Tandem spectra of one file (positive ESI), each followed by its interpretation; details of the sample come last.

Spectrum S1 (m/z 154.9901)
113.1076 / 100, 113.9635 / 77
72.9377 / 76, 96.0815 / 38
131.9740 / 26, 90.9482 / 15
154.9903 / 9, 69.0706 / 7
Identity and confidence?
Reads as inorganic or metal-containing ion.

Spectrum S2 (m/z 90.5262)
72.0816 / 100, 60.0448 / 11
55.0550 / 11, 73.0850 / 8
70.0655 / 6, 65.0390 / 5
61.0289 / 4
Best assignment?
Unknown.

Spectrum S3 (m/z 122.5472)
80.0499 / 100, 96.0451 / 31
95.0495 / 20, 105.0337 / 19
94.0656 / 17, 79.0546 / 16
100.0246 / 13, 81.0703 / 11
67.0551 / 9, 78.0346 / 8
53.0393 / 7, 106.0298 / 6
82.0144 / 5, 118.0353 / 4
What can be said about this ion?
No annotation.

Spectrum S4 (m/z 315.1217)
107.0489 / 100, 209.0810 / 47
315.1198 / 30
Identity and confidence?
Ion C18H19O5+, likely [M+H]+ of C18H18O5; structure open.
Annotated peaks: 107.0489: C7H7O+; 209.0810: C11H13O4+; 315.1198: C18H19O5+ (precursor)
Structure candidates for C18H18O5 [M+H]+, most likely first: COc1c(C)cc(O)c2c1OCC(Cc1ccc(O)cc1)C2=O 12%; COc1cc2c(c(O)c1C)C(=O)C(Cc1ccc(O)cc1)CO2 12%; COc1cc(OC)c2c(c1)OCC(Cc1ccc(O)cc1)C2=O 5%; none of these 71%

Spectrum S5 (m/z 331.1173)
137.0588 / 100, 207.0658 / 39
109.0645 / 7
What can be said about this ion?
Composition C18H19O6+; not identified further.

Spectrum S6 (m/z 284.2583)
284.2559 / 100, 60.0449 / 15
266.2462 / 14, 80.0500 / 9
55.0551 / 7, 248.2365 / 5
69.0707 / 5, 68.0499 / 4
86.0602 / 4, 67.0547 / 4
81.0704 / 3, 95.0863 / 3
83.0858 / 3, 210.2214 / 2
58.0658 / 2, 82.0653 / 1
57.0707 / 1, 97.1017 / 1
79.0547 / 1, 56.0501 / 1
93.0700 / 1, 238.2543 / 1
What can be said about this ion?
Losses from the precursor: 2 H2O to 248.2365. Low-mass fragments fit 97.1017 C7H13+, 95.0863 C7H11+, 86.0602 C4H8NO+, 83.0858 C6H11+, 82.0653 C5H8N+, 81.0704 C6H9+, 80.0500 C5H6N+, 79.0547 C6H7+, 69.0707 C5H9+, 68.0499 C4H6N+, 67.0547 C5H7+, 60.0449 C2H6NO+, 58.0658 C3H8N+, 56.0501 C3H6N+.

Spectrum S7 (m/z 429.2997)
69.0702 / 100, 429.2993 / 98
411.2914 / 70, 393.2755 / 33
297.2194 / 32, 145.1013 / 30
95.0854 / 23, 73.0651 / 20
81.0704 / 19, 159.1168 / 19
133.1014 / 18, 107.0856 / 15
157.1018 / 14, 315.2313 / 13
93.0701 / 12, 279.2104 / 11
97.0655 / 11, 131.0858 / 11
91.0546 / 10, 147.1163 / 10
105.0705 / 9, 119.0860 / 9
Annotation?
Ion C27H41O4+, likely [M+H]+ of C27H40O4; structure open.
Annotated peaks: 69.0702: C5H9+; 73.0651: C4H9O+; 81.0704: C6H9+; 91.0546: C7H7+; 93.0701: C7H9+; 95.0854: C7H11+; 97.0655: C6H9O+; 105.0705: C8H9+; 107.0856: C8H11+; 119.0860: C9H11+; 131.0858: C10H11+; 133.1014: C10H13+; 145.1013: C11H13+; 147.1163: C11H15+; 157.1018: C12H13+; 159.1168: C12H15+; 279.2104: C21H27+; 315.2313: C21H31O2+; 411.2914: C27H39O3+; 429.2993: C27H41O4+ (precursor)

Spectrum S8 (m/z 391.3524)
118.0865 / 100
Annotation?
Low-mass fragments fit 118.0865 C5H12NO2+. Ranked ion formulas (unconfirmed): C21H47N2O4+, score 0.31.

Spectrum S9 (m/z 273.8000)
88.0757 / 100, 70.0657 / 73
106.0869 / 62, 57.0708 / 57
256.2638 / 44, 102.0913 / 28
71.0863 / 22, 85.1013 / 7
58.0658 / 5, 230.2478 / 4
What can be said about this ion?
Low-mass fragments fit 71.0863 C5H11+, 70.0657 C4H8N+.

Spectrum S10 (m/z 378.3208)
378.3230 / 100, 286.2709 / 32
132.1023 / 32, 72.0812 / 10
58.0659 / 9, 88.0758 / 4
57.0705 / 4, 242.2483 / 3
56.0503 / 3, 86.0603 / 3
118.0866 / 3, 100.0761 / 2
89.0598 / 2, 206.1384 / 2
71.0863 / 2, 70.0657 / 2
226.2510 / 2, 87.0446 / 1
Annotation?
Composition C20H44NO5+; not identified further.
Annotated peaks: 56.0503: C3H6N+; 57.0705: C4H9+; 58.0659: C3H8N+; 70.0657: C4H8N+; 71.0863: C5H11+; 72.0812: C4H10N+; 86.0603: C4H8NO+; 87.0446: C4H7O2+; 88.0758: C4H10NO+; 100.0761: C5H10NO+; 118.0866: C5H12NO2+; 132.1023: C6H14NO2+; 206.1384: C9H20NO4+; 242.2483: C15H32NO+; 378.3230: C20H44NO5+ (precursor)
Structure candidates for C20H44NO5 [M]+, most likely first: CCCCCCCCCCCC[N+](CCO)(CC(O)CO)CC(O)CO (in silico) 20%; none of these 80%

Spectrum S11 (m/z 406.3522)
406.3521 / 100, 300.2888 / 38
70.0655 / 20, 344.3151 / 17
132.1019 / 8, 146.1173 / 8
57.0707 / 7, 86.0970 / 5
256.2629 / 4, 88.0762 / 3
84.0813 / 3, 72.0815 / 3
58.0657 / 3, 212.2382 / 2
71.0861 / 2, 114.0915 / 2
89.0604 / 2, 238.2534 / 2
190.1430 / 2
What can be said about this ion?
[M+H]+ of C22H47NO5; a weak lead is CCCCCCCCCCCCN(CCOCCO)CCOCCOCCO or something close to it.
Annotated peaks: 57.0707: C4H9+; 58.0657: C3H8N+; 70.0655: C4H8N+; 71.0861: C5H11+; 72.0815: C4H10N+; 84.0813: C5H10N+; 86.0970: C5H12N+; 88.0762: C4H10NO+; 114.0915: C6H12NO+; 132.1019: C6H14NO2+; 146.1173: C7H16NO2+; 212.2382: C14H30N+; 256.2629: C16H34NO+; 300.2888: C18H38NO2+; 344.3151: C20H42NO3+; 406.3521: C22H48NO5+ (precursor)
Structure candidates for C22H47NO5 [M+H]+, most likely first: CCCCCCCCCCCCN(CCOCCO)CCOCCOCCO 70%; CCCCCCCCCCCCN(CCO)CCOCCOCCOCCO 3%; none of these 27%

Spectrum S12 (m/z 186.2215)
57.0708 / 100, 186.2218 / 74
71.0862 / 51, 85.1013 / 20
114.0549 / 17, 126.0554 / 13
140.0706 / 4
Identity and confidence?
Ion formula probably C12H28N+. The call may need more than this one scan.
Annotated peaks: 57.0708: C4H9+; 71.0862: C5H11+; 85.1013: C6H13+; 186.2218: C12H28N+ (precursor)

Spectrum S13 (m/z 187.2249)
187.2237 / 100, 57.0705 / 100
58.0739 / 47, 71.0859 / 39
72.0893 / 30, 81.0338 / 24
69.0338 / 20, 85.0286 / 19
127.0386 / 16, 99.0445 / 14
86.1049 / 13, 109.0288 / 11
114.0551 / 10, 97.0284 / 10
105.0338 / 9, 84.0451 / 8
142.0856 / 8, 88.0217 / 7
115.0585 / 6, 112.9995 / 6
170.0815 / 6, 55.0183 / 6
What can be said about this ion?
No annotation.

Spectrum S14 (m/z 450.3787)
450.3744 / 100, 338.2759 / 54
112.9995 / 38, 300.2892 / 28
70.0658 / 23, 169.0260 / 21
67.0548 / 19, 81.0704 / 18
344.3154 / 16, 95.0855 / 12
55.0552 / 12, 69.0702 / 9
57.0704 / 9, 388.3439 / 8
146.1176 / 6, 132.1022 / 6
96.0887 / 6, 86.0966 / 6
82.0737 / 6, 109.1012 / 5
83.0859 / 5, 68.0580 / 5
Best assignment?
Low-mass fragments fit 146.1176 C7H16NO2+, 132.1022 C6H14NO2+, 109.1012 C8H13+, 95.0855 C7H11+, 86.0966 C5H12N+, 83.0859 C6H11+, 81.0704 C6H9+, 70.0658 C4H8N+, 69.0702 C5H9+, 67.0548 C5H7+, 57.0704 C4H9+.

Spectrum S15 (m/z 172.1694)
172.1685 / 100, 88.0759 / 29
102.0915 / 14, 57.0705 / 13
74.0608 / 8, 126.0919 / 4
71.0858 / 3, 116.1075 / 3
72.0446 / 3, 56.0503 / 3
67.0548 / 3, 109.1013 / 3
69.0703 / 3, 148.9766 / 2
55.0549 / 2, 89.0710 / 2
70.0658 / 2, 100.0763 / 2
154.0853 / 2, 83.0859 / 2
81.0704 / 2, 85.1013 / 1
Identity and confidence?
Likely Decanamide, CCCCCCCCCC(N)=O (C10H21NO, [M+H]+).
Annotated peaks: 55.0549: C4H7+; 56.0503: C3H6N+; 57.0705: C4H9+ (*CCCC); 67.0548: C5H7+; 69.0703: C5H9+; 70.0658: C4H8N+; 71.0858: C5H11+ (*CCCCC); 72.0446: C3H6NO+; 74.0608: C3H8NO+; 81.0704: C6H9+; 83.0859: C6H11+; 85.1013: C6H13+ (*CCCCCC); 88.0759: C4H10NO+ (*CCCC(N)=O); 100.0763: C5H10NO+ (*CCCCC(N)=O); 102.0915: C5H12NO+ (*CCCCC(N)=O); 109.1013: C8H13+; 116.1075: C6H14NO+ (*CCCCCC(N)=O); 172.1685: C10H22NO+ (precursor)
Structure candidates for C10H21NO [M+H]+, most likely first: Decanamide, CCCCCCCCCC(N)=O 71%; none of these 29%

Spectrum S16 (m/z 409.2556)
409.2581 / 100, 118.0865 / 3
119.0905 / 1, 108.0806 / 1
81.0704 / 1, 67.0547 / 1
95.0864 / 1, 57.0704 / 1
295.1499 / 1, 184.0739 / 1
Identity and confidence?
Composition C21H38NaO6+; not identified further. Another ion of the same compound would help confirm this.

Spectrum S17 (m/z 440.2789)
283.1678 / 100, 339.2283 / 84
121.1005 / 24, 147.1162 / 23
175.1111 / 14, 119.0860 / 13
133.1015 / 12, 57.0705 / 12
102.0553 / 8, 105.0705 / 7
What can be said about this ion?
Low-mass fragments fit 133.1015 C10H13+, 119.0860 C9H11+, 105.0705 C8H9+, 102.0553 C4H8NO2+, 57.0705 C4H9+.

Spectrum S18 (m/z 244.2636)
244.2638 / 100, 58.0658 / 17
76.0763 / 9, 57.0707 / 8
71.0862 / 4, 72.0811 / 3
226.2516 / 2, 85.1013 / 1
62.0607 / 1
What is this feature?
Ion C15H34NO+, likely [M+H]+ of C15H33NO; structure open.
Annotated peaks: 57.0707: C4H9+; 58.0658: C3H8N+; 62.0607: C2H8NO+; 71.0862: C5H11+; 72.0811: C4H10N+; 76.0763: C3H10NO+; 85.1013: C6H13+; 244.2638: C15H34NO+ (precursor)

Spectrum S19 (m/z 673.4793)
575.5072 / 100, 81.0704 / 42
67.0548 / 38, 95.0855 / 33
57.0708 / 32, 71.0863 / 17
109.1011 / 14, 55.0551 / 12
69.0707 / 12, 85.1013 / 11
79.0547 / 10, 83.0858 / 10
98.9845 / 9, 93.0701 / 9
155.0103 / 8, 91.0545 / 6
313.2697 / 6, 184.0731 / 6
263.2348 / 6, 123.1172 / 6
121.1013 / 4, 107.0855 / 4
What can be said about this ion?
Composition C37H70O8P+; not identified further. Class: Glycerophospholipids.
Annotated peaks: 55.0551: C4H7+; 57.0708: C4H9+; 67.0548: C5H7+; 69.0707: C5H9+; 71.0863: C5H11+; 79.0547: C6H7+; 81.0704: C6H9+; 83.0858: C6H11+; 85.1013: C6H13+; 91.0545: C7H7+; 93.0701: C7H9+; 95.0855: C7H11+; 98.9845: H4O4P+; 107.0855: C8H11+; 109.1011: C8H13+; 121.1013: C9H13+; 123.1172: C9H15+; 155.0103: C3H8O5P+

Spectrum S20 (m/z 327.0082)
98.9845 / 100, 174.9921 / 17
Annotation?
Ion formula probably C9H19Cl3O4P+.

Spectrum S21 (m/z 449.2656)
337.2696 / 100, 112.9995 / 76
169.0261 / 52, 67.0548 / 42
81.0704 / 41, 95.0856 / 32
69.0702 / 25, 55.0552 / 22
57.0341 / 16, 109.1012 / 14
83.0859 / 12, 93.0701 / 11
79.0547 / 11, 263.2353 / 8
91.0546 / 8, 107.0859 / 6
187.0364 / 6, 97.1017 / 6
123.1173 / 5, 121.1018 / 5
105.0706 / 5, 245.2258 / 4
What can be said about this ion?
Composition C22H42O7P+; not identified further.
Annotated peaks: 55.0552: C4H7+; 57.0341: C3H5O+; 67.0548: C5H7+; 69.0702: C5H9+; 79.0547: C6H7+; 81.0704: C6H9+; 83.0859: C6H11+; 91.0546: C7H7+; 93.0701: C7H9+; 95.0856: C7H11+; 97.1017: C7H13+; 105.0706: C8H9+; 107.0859: C8H11+; 109.1012: C8H13+; 112.9995: CH6O4P+; 121.1018: C9H13+; 123.1173: C9H15+; 169.0261: C4H10O5P+; 187.0364: C4H12O6P+; 245.2258: C18H29+

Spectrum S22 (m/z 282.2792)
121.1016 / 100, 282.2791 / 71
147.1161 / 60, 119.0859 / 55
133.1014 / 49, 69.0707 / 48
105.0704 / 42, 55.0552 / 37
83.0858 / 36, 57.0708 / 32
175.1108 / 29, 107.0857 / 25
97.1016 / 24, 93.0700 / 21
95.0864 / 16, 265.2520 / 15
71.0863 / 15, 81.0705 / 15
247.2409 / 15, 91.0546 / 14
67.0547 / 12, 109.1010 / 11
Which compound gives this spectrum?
Losses from the precursor: NH3 to 265.2520. Low-mass fragments fit 109.1010 C8H13+, 97.1016 C7H13+, 83.0858 C6H11+, 81.0705 C6H9+, 71.0863 C5H11+, 67.0547 C5H7+.
